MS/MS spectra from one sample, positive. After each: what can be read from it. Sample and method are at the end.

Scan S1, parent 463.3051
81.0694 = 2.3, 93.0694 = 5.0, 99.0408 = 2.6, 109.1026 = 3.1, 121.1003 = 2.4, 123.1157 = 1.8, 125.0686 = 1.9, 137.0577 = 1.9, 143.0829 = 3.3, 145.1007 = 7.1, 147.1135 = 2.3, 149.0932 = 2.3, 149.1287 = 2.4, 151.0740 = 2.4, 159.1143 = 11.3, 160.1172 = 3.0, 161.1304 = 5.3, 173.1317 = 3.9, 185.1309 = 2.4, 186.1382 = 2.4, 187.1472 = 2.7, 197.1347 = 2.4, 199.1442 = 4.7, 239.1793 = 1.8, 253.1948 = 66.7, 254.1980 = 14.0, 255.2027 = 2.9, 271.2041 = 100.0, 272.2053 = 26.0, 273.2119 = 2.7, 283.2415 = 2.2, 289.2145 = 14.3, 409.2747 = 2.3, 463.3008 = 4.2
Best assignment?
The ion is C27H43O6+. This scan alone may not settle the call. It comes off at 5.9 min.

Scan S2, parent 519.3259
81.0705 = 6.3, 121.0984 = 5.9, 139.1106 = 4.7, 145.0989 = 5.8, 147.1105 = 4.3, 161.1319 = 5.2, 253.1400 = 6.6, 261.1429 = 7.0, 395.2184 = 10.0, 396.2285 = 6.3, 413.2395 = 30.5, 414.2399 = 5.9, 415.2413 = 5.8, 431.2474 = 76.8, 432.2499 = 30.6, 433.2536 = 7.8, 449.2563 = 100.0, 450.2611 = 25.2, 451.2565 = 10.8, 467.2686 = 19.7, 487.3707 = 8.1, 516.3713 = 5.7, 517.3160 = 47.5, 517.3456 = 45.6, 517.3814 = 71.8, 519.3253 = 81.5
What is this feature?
Tentative composition C30H47O7+. This scan alone may not settle the call. It comes off at 5.9 min.

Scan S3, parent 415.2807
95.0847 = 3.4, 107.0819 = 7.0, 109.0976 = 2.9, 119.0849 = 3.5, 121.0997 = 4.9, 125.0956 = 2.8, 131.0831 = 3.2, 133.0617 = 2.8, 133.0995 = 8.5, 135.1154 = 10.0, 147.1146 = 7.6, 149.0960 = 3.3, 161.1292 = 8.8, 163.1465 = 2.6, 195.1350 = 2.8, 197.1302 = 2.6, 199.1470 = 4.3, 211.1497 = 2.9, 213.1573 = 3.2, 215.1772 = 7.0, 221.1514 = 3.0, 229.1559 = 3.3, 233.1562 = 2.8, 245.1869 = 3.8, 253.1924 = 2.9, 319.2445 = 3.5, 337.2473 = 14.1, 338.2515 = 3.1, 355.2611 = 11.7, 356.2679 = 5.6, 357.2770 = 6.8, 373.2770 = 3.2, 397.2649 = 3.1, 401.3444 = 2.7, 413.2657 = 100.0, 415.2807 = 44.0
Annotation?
The ion is C24H40NaO4+. It comes off at 5.9 min.

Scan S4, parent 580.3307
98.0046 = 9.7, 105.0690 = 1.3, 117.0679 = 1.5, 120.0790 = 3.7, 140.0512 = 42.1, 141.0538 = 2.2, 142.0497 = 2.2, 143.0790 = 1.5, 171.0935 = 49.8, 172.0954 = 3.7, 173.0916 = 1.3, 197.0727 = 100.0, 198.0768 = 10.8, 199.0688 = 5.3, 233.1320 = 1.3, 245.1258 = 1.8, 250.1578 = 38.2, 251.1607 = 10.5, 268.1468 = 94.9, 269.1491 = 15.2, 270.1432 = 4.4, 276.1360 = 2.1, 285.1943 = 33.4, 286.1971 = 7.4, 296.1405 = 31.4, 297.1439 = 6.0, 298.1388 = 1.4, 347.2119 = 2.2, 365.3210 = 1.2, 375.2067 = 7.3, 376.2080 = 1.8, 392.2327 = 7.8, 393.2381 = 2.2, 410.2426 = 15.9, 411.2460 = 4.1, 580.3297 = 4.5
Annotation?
[M+H]+ of C32H45N5O3S; a weak lead is CC(C)c1nc(CN(C)C(=O)NC(C(=O)NC(Cc2ccccc2)CC(O)C(N)Cc2ccccc2)C(C)C)cs1 or something close to it. Class: Carboxylic acids and derivatives. It comes off at 6.0 min.
Chance of each structure for C32H45N5O3S [M+H]+: CC(C)c1nc(CN(C)C(=O)NC(C(=O)NC(Cc2ccccc2)CC(O)C(N)Cc2ccccc2)C(C)C)cs1, p=46%; other, p=54%
Peak formulas, by exact mass: 580.3297 C32H46N5O3S+ (precursor); 285.1943 C18H25N2O+; 197.0727 C9H13N2OS+; 171.0935 C8H15N2S+; 140.0512 C7H10NS+; 98.0046 C4H4NS+

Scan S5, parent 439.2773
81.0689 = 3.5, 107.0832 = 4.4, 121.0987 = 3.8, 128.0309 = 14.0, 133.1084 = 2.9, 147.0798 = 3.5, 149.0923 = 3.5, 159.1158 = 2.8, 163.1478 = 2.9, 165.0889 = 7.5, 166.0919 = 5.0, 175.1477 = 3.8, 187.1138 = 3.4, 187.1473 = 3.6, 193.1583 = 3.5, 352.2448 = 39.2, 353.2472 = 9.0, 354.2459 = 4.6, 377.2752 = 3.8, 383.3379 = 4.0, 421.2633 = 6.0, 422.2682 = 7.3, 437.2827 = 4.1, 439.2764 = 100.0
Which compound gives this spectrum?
Tentative composition C21H40N2NaO6+. This scan alone may not settle the call. It comes off at 6.2 min.
Peak formulas, by exact mass: 439.2764 C21H40N2NaO6+ (precursor); 421.2633 C21H38N2NaO5+ (H2O lost); 377.2752 C20H38N2NaO3+ (CH2O3 lost); 193.1583 C13H21O+; 187.1473 C14H19+; 175.1477 C13H19+; 165.0889 C10H13O2+; 163.1478 C12H19+; 159.1158 C12H15+; 149.0923 C8H14NaO+; 147.0798 C10H11O+; 128.0309 C3H7NNaO3+; 81.0689 C6H9+

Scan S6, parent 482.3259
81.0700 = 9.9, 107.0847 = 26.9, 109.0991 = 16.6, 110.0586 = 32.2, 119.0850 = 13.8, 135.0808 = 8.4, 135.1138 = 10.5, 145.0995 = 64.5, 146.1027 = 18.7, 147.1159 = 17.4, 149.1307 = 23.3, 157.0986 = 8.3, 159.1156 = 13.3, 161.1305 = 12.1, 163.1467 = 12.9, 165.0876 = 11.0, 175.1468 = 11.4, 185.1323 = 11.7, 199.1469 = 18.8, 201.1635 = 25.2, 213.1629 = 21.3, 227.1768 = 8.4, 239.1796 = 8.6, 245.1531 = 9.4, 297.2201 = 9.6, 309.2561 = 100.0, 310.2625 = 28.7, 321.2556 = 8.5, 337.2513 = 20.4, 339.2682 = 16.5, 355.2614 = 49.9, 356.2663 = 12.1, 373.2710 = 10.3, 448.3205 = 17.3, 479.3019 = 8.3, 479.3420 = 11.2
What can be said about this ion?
Likely formula C30H43NO4 ([M+H]+, ion C30H44NO4+). Class: Steroids and steroid derivatives. It comes off at 6.3 min.
Chance of each structure for C30H43NO4 [M+H]+: CC(CCC(=O)Nc1ccccc1O)C1CCC2C3CCC4CC(O)CCC4(C)C3CC(=O)C12C (in silico), p=7%; CC(CCC(=O)Nc1ccc(O)cc1)C1CCC2C3CCC4CC(O)CCC4(C)C3CC(=O)C12C (in silico), p=6%; other, p=87%
Peak formulas, by exact mass: 373.2710 C24H37O3+; 355.2614 C24H35O2+; 337.2513 C24H33O+; 321.2556 C24H33+; 310.2625 C23H34+•; 309.2561 C23H33+; 297.2201 C21H29O+; 245.1531 C16H21O2+; 227.1768 C17H23+; 213.1629 C16H21+; 199.1469 C15H19+; 175.1468 C13H19+; 163.1467 C12H19+; 161.1305 C12H17+; 159.1156 C12H15+; 149.1307 C11H17+; 147.1159 C11H15+; 145.0995 C11H13+; 119.0850 C9H11+; 110.0586 C6H8NO+; 107.0847 C8H11+; 81.0700 C6H9+

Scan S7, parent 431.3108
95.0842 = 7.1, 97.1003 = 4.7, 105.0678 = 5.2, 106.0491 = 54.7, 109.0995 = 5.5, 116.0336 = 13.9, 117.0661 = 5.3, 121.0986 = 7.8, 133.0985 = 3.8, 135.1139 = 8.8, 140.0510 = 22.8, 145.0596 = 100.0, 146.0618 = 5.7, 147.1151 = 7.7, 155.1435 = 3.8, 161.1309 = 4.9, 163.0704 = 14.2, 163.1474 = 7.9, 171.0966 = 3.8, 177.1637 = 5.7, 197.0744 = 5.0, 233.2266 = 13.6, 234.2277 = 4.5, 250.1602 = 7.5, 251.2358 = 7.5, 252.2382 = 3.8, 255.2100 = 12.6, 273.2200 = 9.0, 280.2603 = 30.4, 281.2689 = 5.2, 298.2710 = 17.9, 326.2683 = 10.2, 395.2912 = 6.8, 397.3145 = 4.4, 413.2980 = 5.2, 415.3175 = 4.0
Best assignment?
[M+H]+ of C22H42N2O6; a weak lead is N-3-hydroxy-13-methyl-hexadecanoyl glycyl-serine, CC(C)CCCCCCCCCCCC(O)CC(=O)NCC(=O)NC(CO)C(=O)O or something close to it. Class: Carboxylic acids and derivatives. It comes off at 6.5 min.
Chance of each structure for C22H42N2O6 [M+H]+: N-3-hydroxy-13-methyl-hexadecanoyl glycyl-serine, CC(C)CCCCCCCCCCCC(O)CC(=O)NCC(=O)NC(CO)C(=O)O, p=62%; CCCCCCCCCCCCCCC(O)CC(=O)NCC(=O)NC(CO)C(=O)O (in silico), p=4%; other, p=34%
Peak formulas, by exact mass: 413.2980 C22H41N2O5+ (H2O lost); 326.2683 C19H36NO3+; 298.2710 C18H36NO2+; 280.2603 C18H34NO+; 273.2200 C19H29O+; 255.2100 C19H27+; 251.2358 C17H31O+; 197.0744 C5H13N2O6+; 163.1474 C12H19+; 163.0704 C5H11N2O4+; 161.1309 C12H17+; 147.1151 C11H15+; 145.0596 C5H9N2O3+; 116.0336 C4H6NO3+; 109.0995 C8H13+; 106.0491 C3H8NO3+; 97.1003 C7H13+; 95.0842 C7H11+

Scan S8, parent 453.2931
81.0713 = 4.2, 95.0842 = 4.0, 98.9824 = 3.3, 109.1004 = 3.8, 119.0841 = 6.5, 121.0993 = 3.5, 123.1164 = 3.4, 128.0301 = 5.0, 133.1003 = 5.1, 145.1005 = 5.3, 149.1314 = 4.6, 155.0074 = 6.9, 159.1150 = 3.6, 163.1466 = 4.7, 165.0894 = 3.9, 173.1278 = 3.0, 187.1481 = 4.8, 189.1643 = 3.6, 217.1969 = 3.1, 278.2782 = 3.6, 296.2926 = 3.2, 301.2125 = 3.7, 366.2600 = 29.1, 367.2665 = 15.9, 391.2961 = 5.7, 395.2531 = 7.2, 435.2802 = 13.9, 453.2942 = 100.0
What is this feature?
Candidate ion formulas, none certain: C24H41N2O6+ (79% of fragment height). If right, neutral C24H40N2O6, [M+H]+. If C24H41N2O6+: peaks explained: 435.2802 C24H39N2O5+, 395.2531 C21H35N2O5+, 366.2600 C21H36NO4+, 301.2125 C20H29O2+, 296.2926 C19H38NO+, 173.1278 C8H17N2O2+, 165.0894 C10H13O2+, 163.1466 C12H19+, 159.1150 C12H15+, 155.0074 C5H3N2O4+, 149.1314 C11H17+, 145.1005 C11H13+, 133.1003 C10H13+, 123.1164 C9H15+, 121.0993 C9H13+, 119.0841 C9H11+, 109.1004 C8H13+, 95.0842 C7H11+. Mass differences fit H2O to 435.2802. It comes off at 6.5 min.

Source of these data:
Sample origin: Homo sapiens
Mass spectrometer: maXis
Preparation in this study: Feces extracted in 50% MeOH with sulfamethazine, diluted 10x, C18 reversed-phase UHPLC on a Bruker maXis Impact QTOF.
Run details: treatment: no buffer; method: C18 RP-UHPLC, Bruker maXis Impact; extract: 50% methanol; material: feces; clinical group: HIV infection with opioid and methamphetamine addiction
Title: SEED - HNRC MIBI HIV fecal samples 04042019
